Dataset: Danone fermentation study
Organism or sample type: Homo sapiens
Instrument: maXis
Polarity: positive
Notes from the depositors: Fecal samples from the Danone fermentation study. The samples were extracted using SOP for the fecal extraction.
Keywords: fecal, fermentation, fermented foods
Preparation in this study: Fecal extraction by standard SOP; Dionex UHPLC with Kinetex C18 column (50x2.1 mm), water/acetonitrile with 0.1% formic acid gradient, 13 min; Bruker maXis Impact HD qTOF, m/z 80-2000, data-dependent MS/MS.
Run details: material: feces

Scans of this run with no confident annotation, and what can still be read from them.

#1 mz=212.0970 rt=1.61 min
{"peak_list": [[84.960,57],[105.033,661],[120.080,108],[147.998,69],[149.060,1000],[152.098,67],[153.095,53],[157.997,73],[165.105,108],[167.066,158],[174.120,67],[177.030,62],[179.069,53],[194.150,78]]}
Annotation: Unassigned.

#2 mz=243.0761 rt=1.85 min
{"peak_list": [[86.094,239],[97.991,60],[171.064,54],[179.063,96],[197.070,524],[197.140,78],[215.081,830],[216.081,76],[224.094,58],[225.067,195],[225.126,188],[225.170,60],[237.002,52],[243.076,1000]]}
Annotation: Neutral losses: CO to 215.081, CH2O2 to 197.070. Ion formula probably C13H11N2O3+.

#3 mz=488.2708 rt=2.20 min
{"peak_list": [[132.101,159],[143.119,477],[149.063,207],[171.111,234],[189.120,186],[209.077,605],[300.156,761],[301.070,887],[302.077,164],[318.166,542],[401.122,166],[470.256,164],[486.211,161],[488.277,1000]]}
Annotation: Small ions: 143.119 C7H15N2O+.

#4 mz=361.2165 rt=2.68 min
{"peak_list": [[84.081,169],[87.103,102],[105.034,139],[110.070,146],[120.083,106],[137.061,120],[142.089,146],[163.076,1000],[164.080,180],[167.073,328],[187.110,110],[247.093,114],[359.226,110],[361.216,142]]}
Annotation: Small ions: 84.081 C5H10N+. Often a marker: 84.081 (lysine or pipecolate immonium); isomers are possible.

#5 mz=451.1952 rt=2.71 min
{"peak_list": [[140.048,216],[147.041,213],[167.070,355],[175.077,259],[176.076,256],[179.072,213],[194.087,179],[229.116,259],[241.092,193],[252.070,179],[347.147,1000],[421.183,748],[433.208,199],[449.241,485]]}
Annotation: Neutral losses: CH2O to 421.183.

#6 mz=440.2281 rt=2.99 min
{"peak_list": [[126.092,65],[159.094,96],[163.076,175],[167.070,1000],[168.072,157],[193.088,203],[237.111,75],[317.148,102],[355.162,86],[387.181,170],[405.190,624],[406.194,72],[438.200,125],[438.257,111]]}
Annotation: Neutral losses: H2O + NH3 to 405.190. Ion formula probably C22H34NO8+. Confidence 0.88.

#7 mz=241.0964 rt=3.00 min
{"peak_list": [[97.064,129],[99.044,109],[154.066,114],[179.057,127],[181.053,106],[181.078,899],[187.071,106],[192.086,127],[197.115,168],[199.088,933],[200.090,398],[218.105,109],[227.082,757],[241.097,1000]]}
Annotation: Small ions: 99.044 C5H7O2+.

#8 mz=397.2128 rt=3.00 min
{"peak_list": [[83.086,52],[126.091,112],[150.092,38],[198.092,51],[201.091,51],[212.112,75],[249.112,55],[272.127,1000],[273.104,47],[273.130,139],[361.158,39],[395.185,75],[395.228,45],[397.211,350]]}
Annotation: C23H29N2O4+; most likely C23H28N2O4 as [M+H]+. No structure assigned. Confidence 0.79.
